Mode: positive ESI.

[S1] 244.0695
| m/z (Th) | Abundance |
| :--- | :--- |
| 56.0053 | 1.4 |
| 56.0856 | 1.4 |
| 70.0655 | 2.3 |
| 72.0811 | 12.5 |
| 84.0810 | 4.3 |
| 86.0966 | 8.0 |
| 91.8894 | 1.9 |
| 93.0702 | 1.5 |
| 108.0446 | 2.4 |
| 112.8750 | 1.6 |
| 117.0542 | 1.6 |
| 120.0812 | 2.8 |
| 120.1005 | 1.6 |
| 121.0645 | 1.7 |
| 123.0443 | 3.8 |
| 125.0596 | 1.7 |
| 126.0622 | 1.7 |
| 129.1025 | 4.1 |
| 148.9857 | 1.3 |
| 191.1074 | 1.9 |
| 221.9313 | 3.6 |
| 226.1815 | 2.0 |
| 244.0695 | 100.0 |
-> The ion is C10H11N3NaO3+. This ion alone may not settle the call. Retention 0.8 min.

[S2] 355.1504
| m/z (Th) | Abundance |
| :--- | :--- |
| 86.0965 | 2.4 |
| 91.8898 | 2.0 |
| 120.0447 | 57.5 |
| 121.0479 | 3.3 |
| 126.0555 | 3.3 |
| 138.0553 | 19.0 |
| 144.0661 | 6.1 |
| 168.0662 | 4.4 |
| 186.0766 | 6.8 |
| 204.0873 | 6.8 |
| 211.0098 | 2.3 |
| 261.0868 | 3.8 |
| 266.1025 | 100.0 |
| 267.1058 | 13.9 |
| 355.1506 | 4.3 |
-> C16H23N2O7+; most likely C16H22N2O7 as [M+H]+. No structure assigned. Likely class: Benzene and substituted derivatives. Retention 0.8 min.
Peak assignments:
  120.0447 C7H6NO+
  138.0553 C7H8NO2+
  144.0661 C6H10NO3+
  168.0662 C8H10NO3+
  186.0766 C8H12NO4+
  204.0873 C8H14NO5+
  266.1025 C13H16NO5+
  355.1506 C16H23N2O7+ precursor
Candidates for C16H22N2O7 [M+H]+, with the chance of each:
  CC(NC(=O)c1ccc(NC2OC(C)C(O)C(O)C2O)cc1)C(=O)O (in silico), p=15%
  something else, p=85%

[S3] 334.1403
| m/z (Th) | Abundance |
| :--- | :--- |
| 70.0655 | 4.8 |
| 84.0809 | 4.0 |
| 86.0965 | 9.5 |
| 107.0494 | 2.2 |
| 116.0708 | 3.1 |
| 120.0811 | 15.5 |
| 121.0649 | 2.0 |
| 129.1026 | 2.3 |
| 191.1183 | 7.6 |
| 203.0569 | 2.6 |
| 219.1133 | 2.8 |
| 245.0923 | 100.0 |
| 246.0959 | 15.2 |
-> C16H20N3O5+; most likely C16H19N3O5 as [M+H]+. No structure assigned. Retention 2.4 min.
Peak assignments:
  70.0655 C4H8N+
  86.0965 C5H12N+
  120.0811 C8H10N+
  191.1183 C11H15N2O+
  245.0923 C13H13N2O3+
Candidates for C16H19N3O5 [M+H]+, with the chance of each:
  CC(NC(=O)CC1NC(=O)C(Cc2ccccc2)NC1=O)C(=O)O, p=44%
  something else, p=56%

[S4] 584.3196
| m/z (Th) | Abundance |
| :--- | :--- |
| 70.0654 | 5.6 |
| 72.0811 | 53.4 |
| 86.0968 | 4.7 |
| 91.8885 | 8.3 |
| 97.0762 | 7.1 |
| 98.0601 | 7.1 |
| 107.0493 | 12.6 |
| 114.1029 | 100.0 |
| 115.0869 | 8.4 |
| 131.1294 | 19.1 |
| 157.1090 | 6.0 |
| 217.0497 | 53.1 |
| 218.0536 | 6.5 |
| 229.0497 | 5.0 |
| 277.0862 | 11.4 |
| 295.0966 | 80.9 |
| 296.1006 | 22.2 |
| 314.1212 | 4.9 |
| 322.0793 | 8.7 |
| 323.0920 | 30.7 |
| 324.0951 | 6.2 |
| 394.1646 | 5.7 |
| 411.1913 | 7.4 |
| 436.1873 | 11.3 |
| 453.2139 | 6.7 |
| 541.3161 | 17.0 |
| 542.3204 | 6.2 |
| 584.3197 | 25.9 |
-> Low-mass fragments fit 157.1090 C6H13N4O+, 131.1294 C5H15N4+, 115.0869 C5H11N2O+, 114.1029 C5H12N3+, 107.0493 C7H7O+, 98.0601 C5H8NO+, 97.0762 C5H9N2+, 72.0811 C4H10N+, 70.0654 C4H8N+. No confident formula. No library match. Retention 2.8 min.

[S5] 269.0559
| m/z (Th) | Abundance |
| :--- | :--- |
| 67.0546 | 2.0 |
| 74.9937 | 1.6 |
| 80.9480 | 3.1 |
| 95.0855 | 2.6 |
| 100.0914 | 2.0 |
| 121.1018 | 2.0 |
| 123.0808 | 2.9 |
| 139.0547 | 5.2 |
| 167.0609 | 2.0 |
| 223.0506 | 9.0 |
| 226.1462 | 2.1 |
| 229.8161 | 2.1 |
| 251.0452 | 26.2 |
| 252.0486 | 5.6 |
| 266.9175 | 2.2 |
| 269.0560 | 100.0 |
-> Neutral losses: H2O to 251.0452, CH2O2 to 223.0506. Tentative formulas, best first: C14H9N2O4+ (45% of fragment height). Top candidate: [M+H]+ of C14H8N2O4. Under C14H9N2O4+: fragment formulas: 223.0506 C13H7N2O2+, 167.0609 C11H7N2+, 139.0547 C11H7+. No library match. Retention 3.5 min.

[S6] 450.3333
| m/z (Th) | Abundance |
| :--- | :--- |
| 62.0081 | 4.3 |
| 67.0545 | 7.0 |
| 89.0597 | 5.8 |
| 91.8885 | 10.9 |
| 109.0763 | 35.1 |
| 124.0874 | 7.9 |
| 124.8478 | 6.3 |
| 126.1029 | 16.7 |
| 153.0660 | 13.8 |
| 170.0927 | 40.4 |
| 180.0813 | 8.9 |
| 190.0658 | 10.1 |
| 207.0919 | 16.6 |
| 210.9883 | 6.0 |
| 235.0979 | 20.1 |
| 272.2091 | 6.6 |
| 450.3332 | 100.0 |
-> Low-mass fragments fit 170.0927 C7H12N3O2+, 153.0660 C7H9N2O2+, 126.1029 C6H12N3+, 124.0874 C6H10N3+, 109.0763 C6H9N2+, 89.0597 C4H9O2+, 67.0545 C5H7+. No confident formula. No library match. Retention 4.5 min.

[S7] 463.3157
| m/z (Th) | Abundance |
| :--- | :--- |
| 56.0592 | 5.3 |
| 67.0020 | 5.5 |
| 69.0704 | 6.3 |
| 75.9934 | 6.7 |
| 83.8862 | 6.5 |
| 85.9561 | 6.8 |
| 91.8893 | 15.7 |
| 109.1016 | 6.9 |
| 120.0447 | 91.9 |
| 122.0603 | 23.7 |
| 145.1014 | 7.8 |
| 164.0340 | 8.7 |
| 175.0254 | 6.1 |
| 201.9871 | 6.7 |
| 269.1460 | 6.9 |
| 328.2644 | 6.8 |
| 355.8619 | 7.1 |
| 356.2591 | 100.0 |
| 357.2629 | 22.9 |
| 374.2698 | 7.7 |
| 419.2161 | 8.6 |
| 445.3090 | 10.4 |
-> Tentative formulas, best first: C26H43N2O5+ (51% of fragment height). Top candidate: [M+H]+ of C26H42N2O5. Under C26H43N2O5+: main product ions: 374.2698 C23H36NO3+, 356.2591 C23H34NO2+, 328.2644 C22H34NO+, 164.0340 C8H6NO3+, 145.1014 C11H13+, 122.0603 C7H8NO+, 120.0447 C7H6NO+, 109.1016 C8H13+, 69.0704 C5H9+, 67.0020 H3O4+. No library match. Retention 5.0 min.

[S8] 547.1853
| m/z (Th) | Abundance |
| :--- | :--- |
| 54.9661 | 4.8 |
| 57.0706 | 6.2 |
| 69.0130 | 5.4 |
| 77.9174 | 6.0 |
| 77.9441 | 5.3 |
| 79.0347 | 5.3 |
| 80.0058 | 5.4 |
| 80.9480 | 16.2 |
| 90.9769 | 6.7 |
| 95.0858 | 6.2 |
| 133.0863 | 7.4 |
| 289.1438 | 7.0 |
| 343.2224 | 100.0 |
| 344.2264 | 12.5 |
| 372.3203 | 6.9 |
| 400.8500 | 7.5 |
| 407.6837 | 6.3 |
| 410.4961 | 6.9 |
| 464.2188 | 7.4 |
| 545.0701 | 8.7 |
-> Low-mass fragments fit 133.0863 C6H13O3+, 95.0858 C7H11+. No confident formula. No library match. Retention 6.1 min.

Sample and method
Source: Homo sapiens
Acquired on: Q Exactive
Preparation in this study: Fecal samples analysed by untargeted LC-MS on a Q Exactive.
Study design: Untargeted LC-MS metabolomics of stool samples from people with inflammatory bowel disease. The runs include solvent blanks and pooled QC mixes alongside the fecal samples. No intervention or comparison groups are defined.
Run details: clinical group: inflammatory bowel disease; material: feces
Project: IBD Stool Samples Metabolomics
